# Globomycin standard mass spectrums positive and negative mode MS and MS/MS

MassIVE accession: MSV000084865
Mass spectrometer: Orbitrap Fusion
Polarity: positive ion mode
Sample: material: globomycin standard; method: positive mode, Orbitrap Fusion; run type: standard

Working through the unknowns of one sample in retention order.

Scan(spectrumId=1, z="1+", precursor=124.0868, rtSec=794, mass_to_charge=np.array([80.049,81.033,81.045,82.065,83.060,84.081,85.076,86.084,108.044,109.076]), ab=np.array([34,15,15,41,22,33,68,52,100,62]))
Ion formula C6H10N3+; adduct and structure open.

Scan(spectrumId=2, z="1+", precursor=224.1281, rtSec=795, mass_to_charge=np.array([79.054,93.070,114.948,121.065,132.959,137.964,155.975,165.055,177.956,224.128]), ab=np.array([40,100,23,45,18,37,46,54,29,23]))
Tentative composition C12H18NO3+. (p = 0.82).
Fragment ions: 79.054 = C6H7+ | 93.070 = C7H9+ | 121.065 = C8H9O+ | 165.055 = C9H9O3+ (loss of C3H9N) | 224.128 = C12H18NO3+ precursor

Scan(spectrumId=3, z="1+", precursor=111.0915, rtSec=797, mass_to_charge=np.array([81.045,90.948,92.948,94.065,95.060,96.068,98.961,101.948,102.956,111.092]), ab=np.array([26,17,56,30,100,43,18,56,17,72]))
Ion formula C6H11N2+; adduct and structure open.

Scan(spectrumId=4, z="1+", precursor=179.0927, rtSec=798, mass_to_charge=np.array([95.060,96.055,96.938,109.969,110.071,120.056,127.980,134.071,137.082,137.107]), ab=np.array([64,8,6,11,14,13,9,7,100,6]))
C8H11N4O+; most likely C8H10N4O as [M+H]+. No structure assigned. (p = 0.87).
Fragment ions: 95.060 = C5H7N2+ (loss of C3H4N2O) | 96.055 = C4H6N3+ (loss of C4H5NO) | 110.071 = C5H8N3+ (loss of C3H3NO) | 120.056 = C6H6N3+ (loss of C2H5NO) | 134.071 = C7H8N3+ (loss of CH3NO) | 137.082 = C6H9N4+ (loss of C2H2O)

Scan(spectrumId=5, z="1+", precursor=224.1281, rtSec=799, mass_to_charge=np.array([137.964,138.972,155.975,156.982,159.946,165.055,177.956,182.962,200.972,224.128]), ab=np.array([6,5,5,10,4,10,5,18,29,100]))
Tentative composition C12H18NO3+. A better scan would help confirm this.

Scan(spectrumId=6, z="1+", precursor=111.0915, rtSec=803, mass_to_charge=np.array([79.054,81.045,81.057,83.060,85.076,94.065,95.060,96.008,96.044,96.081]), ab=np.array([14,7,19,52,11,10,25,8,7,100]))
Ion formula C6H11N2+; adduct and structure open.

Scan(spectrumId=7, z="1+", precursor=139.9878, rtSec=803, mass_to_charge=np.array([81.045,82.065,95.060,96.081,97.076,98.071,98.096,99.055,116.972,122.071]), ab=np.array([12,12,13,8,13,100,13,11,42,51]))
Unknown.

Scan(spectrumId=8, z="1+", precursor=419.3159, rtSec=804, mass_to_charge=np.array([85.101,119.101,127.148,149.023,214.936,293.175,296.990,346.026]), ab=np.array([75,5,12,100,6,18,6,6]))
Likely Diisononyl phthalate, CC(C)CCCCCCOC(=O)c1ccccc1C(=O)OCCCCCCC(C)C or a close isomer (C26H42O4, [M+H]+). (p = 0.82).
Fragment ions: 85.101 = C6H13+ | 127.148 = C9H19+ | 149.023 = C8H5O3+ | 293.175 = C17H25O4+
Candidates for C26H42O4 [M+H]+, with the chance of each: 0.36 Diisononyl phthalate, CC(C)CCCCCCOC(=O)c1ccccc1C(=O)OCCCCCCC(C)C | 0.08 Bis(3,5,5-trimethylhexyl) phthalate, CC(CCOC(=O)c1ccccc1C(=O)OCCC(C)CC(C)(C)C)CC(C)(C)C | 0.56 other

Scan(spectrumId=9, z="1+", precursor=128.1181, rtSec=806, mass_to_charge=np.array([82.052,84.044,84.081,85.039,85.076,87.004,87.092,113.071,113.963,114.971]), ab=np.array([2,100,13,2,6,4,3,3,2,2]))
Tentative composition C6H14N3+. Much of the strong signal is not assigned to this ion.

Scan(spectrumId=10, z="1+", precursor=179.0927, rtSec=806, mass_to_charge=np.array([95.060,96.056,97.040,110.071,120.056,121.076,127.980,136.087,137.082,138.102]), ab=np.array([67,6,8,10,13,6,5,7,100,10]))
C8H11N4O+; most likely C8H10N4O as [M+H]+. No structure assigned. (p = 0.80).
Fragment ions: 95.060 = C5H7N2+ (loss of C3H4N2O) | 96.056 = C4H6N3+ (loss of C4H5NO) | 97.040 = C4H5N2O+ (loss of C4H6N2) | 110.071 = C5H8N3+ (loss of C3H3NO) | 120.056 = C6H6N3+ (loss of C2H5NO) | 121.076 = C7H9N2+ (loss of CH2N2O) | 136.087 = C7H10N3+ (loss of HNCO) | 137.082 = C6H9N4+ (loss of C2H2O)

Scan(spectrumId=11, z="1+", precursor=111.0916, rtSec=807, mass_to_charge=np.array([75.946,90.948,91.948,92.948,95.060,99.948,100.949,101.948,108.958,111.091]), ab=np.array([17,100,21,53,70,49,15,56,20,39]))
Ion formula C6H11N2+; adduct and structure open. A better scan would help confirm this. Much of the strong signal is not assigned to this ion.

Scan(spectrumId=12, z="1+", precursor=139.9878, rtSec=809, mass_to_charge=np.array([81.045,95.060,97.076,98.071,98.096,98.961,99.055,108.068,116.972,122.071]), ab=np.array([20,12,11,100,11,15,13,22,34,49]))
Unassigned.

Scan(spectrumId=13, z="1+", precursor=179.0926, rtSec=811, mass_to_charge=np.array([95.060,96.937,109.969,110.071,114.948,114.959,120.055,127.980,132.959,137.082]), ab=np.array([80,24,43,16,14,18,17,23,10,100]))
C8H11N4O+; most likely C8H10N4O as [M+H]+. No structure assigned. (p = 0.83).
Fragment ions: 95.060 = C5H7N2+ (loss of C3H4N2O) | 110.071 = C5H8N3+ (loss of C3H3NO) | 120.055 = C6H6N3+ (loss of C2H5NO) | 137.082 = C6H9N4+ (loss of C2H2O)

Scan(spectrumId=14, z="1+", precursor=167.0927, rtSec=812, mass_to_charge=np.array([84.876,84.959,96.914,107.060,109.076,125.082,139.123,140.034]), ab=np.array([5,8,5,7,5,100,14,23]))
C7H11N4O+; most likely C7H10N4O as [M+H]+. No structure assigned. Class: Organonitrogen compounds. (p = 0.78).
Fragment ions: 107.060 = C6H7N2+ (loss of CH4N2O) | 109.076 = C6H9N2+ (loss of CH2N2O) | 125.082 = C5H9N4+ (loss of C2H2O)
Candidates for C7H10N4O [M+H]+, with the chance of each: 0.09 CC(=O)Nc1nc(C)nc(C)n1 (in silico) | 0.08 CC(=O)Nc1nnc(C)c(C)n1 (in silico) | 0.83 other

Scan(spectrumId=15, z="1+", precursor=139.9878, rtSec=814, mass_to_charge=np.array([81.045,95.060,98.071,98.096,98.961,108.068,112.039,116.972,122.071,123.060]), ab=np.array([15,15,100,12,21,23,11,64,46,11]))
No annotation.

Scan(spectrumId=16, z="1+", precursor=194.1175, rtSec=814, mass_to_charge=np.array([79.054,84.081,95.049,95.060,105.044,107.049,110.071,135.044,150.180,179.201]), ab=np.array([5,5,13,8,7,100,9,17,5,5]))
Ion formula C11H16NO2+; adduct and structure open. A better scan would help confirm this. (p = 0.97).
Fragment ions: 79.054 = C6H7+ | 84.081 = C5H10N+ | 95.049 = C6H7O+ (loss of C5H9NO) | 107.049 = C7H7O+ (loss of C4H9NO) | 135.044 = C8H7O2+ (loss of C3H9N)

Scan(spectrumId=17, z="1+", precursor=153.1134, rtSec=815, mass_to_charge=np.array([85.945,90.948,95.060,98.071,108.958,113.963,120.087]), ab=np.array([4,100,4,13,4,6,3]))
Ion formula C7H13N4+; adduct and structure open. A better scan would help confirm this. Much of the strong signal is not assigned to this ion.

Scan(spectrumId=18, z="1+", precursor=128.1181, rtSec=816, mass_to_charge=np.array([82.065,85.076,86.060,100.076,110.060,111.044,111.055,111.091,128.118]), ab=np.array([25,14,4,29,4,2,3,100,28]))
C6H14N3+; most likely C6H13N3 as [M+H]+. No structure assigned. (p = 0.89).
Fragment ions: 82.065 = C5H8N+ (loss of CH6N2) | 85.076 = C4H9N2+ (loss of C2H5N) | 111.091 = C6H11N2+ (loss of NH3) | 128.118 = C6H14N3+ precursor

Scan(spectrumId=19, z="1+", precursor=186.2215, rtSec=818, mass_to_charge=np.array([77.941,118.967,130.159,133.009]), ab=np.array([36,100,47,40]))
Ion formula C12H28N+; adduct and structure open. Much of the strong signal is not assigned to this ion.

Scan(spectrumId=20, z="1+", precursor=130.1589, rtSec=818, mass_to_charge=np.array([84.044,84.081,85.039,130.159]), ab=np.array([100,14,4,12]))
Tentative composition C8H20N+. Much of the strong signal is not assigned to this ion.

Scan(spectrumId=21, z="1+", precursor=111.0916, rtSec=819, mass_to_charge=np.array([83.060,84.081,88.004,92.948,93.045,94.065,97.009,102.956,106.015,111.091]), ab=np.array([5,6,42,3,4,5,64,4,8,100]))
Ion formula C6H11N2+; adduct and structure open. A better scan would help confirm this. Much of the strong signal is not assigned to this ion.

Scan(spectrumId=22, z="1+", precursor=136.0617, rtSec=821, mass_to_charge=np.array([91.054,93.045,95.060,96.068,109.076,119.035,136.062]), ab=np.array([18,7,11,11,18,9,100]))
Ion formula C5H6N5+; adduct and structure open.

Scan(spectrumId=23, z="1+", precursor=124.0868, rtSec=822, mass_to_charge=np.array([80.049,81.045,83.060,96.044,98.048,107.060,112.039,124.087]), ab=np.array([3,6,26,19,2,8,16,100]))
Ion formula C6H10N3+; adduct and structure open. A better scan would help confirm this. (p = 0.98).
Fragment ions: 80.049 = C5H6N+ (loss of CH4N2) | 81.045 = C4H5N2+ (loss of C2H5N) | 83.060 = C4H7N2+ (loss of C2H3N) | 107.060 = C6H7N2+ (loss of NH3) | 124.087 = C6H10N3+ precursor

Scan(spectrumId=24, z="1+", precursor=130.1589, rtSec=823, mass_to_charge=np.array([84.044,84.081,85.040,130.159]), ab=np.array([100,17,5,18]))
Tentative composition C8H20N+. Much of the strong signal is not assigned to this ion.

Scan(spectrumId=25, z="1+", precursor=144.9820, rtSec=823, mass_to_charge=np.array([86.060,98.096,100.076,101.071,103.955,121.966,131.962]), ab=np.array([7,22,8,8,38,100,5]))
Not annotated.

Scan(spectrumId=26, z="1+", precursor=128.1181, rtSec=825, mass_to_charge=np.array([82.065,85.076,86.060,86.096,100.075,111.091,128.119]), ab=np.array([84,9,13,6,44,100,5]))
C6H14N3+; most likely C6H13N3 as [M+H]+. No structure assigned. (p = 0.88).
Fragment ions: 82.065 = C5H8N+ (loss of CH6N2) | 85.076 = C4H9N2+ (loss of C2H5N) | 86.096 = C5H12N+ (loss of CH2N2) | 111.091 = C6H11N2+ (loss of NH3) | 128.119 = C6H14N3+ precursor

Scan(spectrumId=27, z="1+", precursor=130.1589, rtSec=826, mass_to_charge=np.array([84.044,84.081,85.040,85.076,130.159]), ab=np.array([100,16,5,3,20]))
Tentative composition C8H20N+. Much of the strong signal is not assigned to this ion.

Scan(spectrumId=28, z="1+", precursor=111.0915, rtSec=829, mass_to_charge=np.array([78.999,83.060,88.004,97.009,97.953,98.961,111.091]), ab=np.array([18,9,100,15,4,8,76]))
Tentative composition C6H11N2+. This ion alone may not settle the call. Much of the strong signal is not assigned to this ion.

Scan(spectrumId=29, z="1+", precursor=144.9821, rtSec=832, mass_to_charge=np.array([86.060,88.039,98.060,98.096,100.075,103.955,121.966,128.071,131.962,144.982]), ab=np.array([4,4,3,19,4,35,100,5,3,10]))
Not annotated.

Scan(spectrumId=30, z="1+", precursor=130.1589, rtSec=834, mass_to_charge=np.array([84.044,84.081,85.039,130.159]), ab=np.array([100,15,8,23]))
Tentative composition C8H20N+. Much of the strong signal is not assigned to this ion.
